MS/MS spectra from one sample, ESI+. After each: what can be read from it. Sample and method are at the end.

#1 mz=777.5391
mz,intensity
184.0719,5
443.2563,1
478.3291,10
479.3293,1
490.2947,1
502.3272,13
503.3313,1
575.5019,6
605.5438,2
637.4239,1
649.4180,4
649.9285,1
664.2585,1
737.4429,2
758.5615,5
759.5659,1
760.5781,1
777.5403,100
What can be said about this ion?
A weak lead: PS 34:2, C40H74NO10P, [M+NH4]+. A better scan would help confirm this. Confidence 0.63. Retention 6.4 min.
Peaks:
  777.5403: C40H78N2O10P+ precursor
  649.4180: C32H62N2O9P+
  637.4239: C31H62N2O9P+
  490.2947: C24H45NO7P+
  479.3293: C23H48N2O6P+
  478.3291: C24H49NO6P+

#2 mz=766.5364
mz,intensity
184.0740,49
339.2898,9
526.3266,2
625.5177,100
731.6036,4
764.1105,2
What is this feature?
Composition C43H77NO8P+; not identified further. Retention 6.6 min.

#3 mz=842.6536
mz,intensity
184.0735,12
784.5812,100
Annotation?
Likely formula C48H92NO8P ([M+H]+, ion C48H93NO8P+). Likely class: Glycerophospholipids. Confidence 0.88. Retention 6.6 min.
Peaks:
  784.5812: C44H83NO8P+ (loss of C4H10)
  184.0735: C5H15NO4P+

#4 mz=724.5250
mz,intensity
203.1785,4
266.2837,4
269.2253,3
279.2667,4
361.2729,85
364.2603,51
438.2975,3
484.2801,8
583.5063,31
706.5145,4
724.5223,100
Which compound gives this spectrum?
A weak lead: PE O-36:5, C41H74NO7P, [M+H]+. Confidence 0.59. Retention 6.7 min.
Peaks:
  724.5223: C41H75NO7P+ precursor
  706.5145: C41H73NO6P+ (loss of H2O)
  583.5063: C39H67O3+
  484.2801: C25H43NO6P+
  364.2603: C18H39NO4P+
  361.2729: C23H37O3+
  279.2667: C19H35O+
  266.2837: C18H36N+
  203.1785: C15H23+

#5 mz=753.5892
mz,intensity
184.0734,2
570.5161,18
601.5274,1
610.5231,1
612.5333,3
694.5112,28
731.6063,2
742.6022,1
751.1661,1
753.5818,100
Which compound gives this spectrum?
Ranked ion formulas (unconfirmed): C43H82N2O6P+ (79% of fragment height). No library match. Retention 6.7 min.

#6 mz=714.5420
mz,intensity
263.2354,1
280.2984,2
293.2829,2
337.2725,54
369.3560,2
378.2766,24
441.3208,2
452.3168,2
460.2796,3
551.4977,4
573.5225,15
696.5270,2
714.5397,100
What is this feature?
Best ion formula, uncertain: C40H77NO7P+. Retention 7.1 min.
Peaks:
  714.5397: C40H77NO7P+ precursor
  573.5225: C38H69O3+
  460.2796: C23H43NO6P+
  378.2766: C19H41NO4P+
  337.2725: C21H37O3+
  293.2829: C20H37O+

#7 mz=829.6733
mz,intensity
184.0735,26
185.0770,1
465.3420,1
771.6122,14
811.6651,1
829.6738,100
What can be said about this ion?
Likely formula C47H93N2O7P ([M+H]+, ion C47H94N2O7P+). A better scan would help confirm this. Confidence 0.82. Retention 7.2 min.
Peaks:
  829.6738: C47H94N2O7P+ precursor
  811.6651: C47H92N2O6P+ (loss of H2O)
  184.0735: C5H15NO4P+

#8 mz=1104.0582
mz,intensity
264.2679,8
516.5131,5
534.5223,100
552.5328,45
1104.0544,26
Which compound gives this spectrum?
Best ion formula, uncertain: C70H139N2O6+. Some main peaks are unassigned, so the spectrum may be mixed. Retention 7.3 min.

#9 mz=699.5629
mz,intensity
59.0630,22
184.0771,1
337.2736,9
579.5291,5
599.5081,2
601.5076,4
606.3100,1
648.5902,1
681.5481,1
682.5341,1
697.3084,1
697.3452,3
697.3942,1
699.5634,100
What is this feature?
Reads as inorganic or metal-containing ion. A better scan would help confirm this. Confidence 0.78. Retention 7.4 min.

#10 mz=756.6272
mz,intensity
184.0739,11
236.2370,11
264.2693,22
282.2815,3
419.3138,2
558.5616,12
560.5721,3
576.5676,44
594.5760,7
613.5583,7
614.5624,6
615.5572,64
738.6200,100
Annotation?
Best ion formula, uncertain: C44H86NO8+. A better scan would help confirm this. Confidence 0.70. Retention 7.4 min.
Peaks:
  738.6200: C44H84NO7+ (loss of H2O)
  615.5572: C37H75O6+
  613.5583: C41H73O3+
  558.5616: C38H72NO+
  264.2693: C18H34N+
  236.2370: C16H30N+

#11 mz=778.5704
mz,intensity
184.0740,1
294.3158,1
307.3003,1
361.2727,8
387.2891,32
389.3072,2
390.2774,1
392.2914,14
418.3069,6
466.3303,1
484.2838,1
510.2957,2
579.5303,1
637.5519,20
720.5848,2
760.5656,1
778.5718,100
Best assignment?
A weak lead: PE O-40:6, C45H80NO7P, [M+H]+. Confidence 0.55. Retention 7.4 min.
Peaks:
  778.5718: C45H81NO7P+ precursor
  510.2957: C27H45NO6P+
  418.3069: C22H45NO4P+
  392.2914: C20H43NO4P+
  389.3072: C25H41O3+
  387.2891: C25H39O3+
  361.2727: C23H37O3+

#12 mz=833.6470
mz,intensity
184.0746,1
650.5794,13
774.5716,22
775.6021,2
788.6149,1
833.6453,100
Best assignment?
Composition C47H91N2NaO6P+; not identified further. Retention 7.5 min.

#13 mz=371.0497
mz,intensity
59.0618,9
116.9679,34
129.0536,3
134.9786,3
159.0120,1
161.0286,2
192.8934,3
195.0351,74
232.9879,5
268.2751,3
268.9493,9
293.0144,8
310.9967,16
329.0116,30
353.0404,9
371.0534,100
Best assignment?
Best ion formula, uncertain: C29H7O+. May be an in-source fragment. Some main peaks are unassigned, so the spectrum may be mixed. Retention 7.6 min.

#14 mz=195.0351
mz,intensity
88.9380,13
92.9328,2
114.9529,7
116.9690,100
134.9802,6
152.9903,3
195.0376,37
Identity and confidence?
Reads as inorganic or metal-containing ion. Confidence 0.80. Retention 7.7 min.

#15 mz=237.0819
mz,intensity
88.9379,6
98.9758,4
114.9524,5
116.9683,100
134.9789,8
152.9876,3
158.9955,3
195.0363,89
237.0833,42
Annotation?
Reads as calcium adduct ion (CaC8H21O3S+). Confidence 0.93. Retention 7.7 min.

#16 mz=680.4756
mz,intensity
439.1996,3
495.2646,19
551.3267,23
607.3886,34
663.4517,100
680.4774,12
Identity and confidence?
Likely Tris(2,4-di-tert-butylphenyl)phosphate, CC(C)(C)c1ccc(OP(=O)(Oc2ccc(C(C)(C)C)cc2C(C)(C)C)Oc2ccc(C(C)(C)C)cc2C(C)(C)C)c(C(C)(C)C)c1 or a close isomer (C42H63O4P, [M+NH4]+). Likely class: Organic phosphoric acids and derivatives. Confidence 0.78. Retention 7.7 min.
Peaks:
  680.4774: C42H67NO4P+ precursor
  663.4517: C42H64O4P+ (loss of NH3)
  607.3886: C38H56O4P+ (loss of C4H11N)
  551.3267: C34H48O4P+
  495.2646: C30H40O4P+
Candidates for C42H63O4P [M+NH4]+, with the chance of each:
  Tris(2,4-di-tert-butylphenyl)phosphate, CC(C)(C)c1ccc(OP(=O)(Oc2ccc(C(C)(C)C)cc2C(C)(C)C)Oc2ccc(C(C)(C)C)cc2C(C)(C)C)c(C(C)(C)C)c1 0.41
  tris(3,5-ditert-butylphenyl) phosphate, CC(C)(C)c1cc(OP(=O)(Oc2cc(C(C)(C)C)cc(C(C)(C)C)c2)Oc2cc(C(C)(C)C)cc(C(C)(C)C)c2)cc(C(C)(C)C)c1 0.04
  none of these 0.55

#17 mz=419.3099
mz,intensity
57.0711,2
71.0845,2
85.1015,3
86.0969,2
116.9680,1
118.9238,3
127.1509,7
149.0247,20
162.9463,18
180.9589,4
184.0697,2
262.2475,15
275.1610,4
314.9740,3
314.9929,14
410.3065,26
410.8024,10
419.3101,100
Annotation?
By mass alone: 86.0969 C5H12N+, 85.1015 C6H13+, 71.0845 C5H11+, 57.0711 C4H9+. Formula: undetermined. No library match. Retention 7.8 min.

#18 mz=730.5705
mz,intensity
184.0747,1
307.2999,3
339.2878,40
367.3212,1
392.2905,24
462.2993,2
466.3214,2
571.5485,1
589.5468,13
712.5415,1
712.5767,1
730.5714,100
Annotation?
A weak lead: PE O-36:2, C41H80NO7P, [M+H]+. Confidence 0.54. Retention 7.8 min.
Peaks:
  730.5714: C41H81NO7P+ precursor
  462.2993: C23H45NO6P+
  392.2905: C20H43NO4P+
  339.2878: C21H39O3+
  307.2999: C21H39O+

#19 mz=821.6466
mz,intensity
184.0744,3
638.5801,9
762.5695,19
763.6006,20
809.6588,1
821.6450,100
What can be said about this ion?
Probably SM 41:2;O2, C46H91N2O6P, as [M+Na]+. Confidence 0.90. Retention 7.8 min.
Peaks:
  821.6450: C46H91N2NaO6P+ precursor
  763.6006: C44H85NaO6P+ (loss of C2H6N2)

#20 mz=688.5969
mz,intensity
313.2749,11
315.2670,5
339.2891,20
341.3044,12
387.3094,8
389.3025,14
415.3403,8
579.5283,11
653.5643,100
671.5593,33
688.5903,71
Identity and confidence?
Losses from the precursor: H2O + NH3 to 653.5643. Ranked ion formulas (unconfirmed): C42H78N3O4+ (100% of fragment height). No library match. Retention 8.0 min.

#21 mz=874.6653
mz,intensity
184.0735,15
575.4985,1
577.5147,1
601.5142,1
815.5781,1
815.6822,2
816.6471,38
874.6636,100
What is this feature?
Best ion formula, uncertain: C52H93NO7P+. Confidence 0.59. Retention 8.0 min.
Peaks:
  874.6636: C52H93NO7P+ precursor
  184.0735: C5H15NO4P+

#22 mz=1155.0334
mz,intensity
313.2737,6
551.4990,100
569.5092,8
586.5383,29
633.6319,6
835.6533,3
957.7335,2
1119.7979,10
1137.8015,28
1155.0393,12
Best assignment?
Best ion formula, uncertain: C70H140NO10+. Another ion of the same compound would help confirm this. Some main peaks are unassigned, so the spectrum may be mixed. Retention 8.1 min.

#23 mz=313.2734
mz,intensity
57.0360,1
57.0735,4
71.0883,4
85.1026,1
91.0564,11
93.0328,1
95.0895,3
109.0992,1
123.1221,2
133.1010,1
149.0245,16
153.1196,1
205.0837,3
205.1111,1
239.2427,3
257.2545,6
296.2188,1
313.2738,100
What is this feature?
Best ion formula, uncertain: C19H37O3+. May be an in-source fragment. Retention 8.1 min.

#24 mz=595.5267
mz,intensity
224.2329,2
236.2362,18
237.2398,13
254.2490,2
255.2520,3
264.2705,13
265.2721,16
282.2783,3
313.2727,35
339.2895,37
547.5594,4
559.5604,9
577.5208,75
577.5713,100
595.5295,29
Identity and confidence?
Composition C37H71O5+; not identified further. Retention 8.1 min.

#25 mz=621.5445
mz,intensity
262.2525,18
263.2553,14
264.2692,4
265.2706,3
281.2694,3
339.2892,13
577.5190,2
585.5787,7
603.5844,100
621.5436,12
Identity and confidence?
Best ion formula, uncertain: C39H73O5+. Some main peaks are unassigned, so the spectrum may be mixed. Retention 8.2 min.

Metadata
Organism: Homo sapiens
Run details: clinical group: bipolar disorder (type I); method: positive mode QTOF; material: fasted plasma
Data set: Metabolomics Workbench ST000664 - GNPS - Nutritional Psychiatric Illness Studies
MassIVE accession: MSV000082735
